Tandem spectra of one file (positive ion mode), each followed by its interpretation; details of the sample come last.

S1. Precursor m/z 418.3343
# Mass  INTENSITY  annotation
418.3333  0.37  C26H44NO3+ precursor
165.0912  0.08  C10H13O2+
138.0915  0.75  C8H12NO+
137.0597  0.05  C8H9O2+
121.0650  1.00  C8H9O+
95.0857  0.05  C7H11+
93.0700  0.05  C7H9+
81.0701  0.10  C6H9+
71.0859  0.04  C5H11+
Likely formula C26H43NO3 ([M+H]+, ion C26H44NO3+). Class: Phenols. (p = 0.79). RT 424 s.

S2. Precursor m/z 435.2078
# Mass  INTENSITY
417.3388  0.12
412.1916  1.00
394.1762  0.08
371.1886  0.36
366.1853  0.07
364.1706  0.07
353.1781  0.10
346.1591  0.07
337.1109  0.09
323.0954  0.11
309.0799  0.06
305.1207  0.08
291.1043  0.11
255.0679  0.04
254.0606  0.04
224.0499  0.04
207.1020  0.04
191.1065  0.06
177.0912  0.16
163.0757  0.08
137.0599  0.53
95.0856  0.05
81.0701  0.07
Fragments with one fitting formula: 137.0599 C8H9O2+, 95.0856 C7H11+, 81.0701 C6H9+. RT 432 s.

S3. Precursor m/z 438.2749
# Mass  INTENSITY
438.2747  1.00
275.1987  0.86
Tentative formulas, best first: C26H36N3O3+ (88% of fragment height). RT 445 s.

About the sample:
The study covers: Homo sapiens, Solanum lycopersicum
Instrument: Q Exactive
Study design: Benchmark dataset of mixtures of four extracts (human serum reference material, two human fecal samples, tomato seedling) combined at defined ratios. Runs were acquired on a Q Exactive under three chromatographic conditions to test ordination methods on gradients of sample proportions.
Preparation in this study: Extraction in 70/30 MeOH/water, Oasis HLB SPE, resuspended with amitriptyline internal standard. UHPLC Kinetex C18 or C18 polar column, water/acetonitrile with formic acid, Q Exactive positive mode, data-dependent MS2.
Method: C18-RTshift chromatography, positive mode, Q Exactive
Extract: 70/30 methanol/water, SPE
Group: mixture percent fecal 1_fecal 2_tomato_serum: 0_50_0_50
Material: mixture of extracts
Data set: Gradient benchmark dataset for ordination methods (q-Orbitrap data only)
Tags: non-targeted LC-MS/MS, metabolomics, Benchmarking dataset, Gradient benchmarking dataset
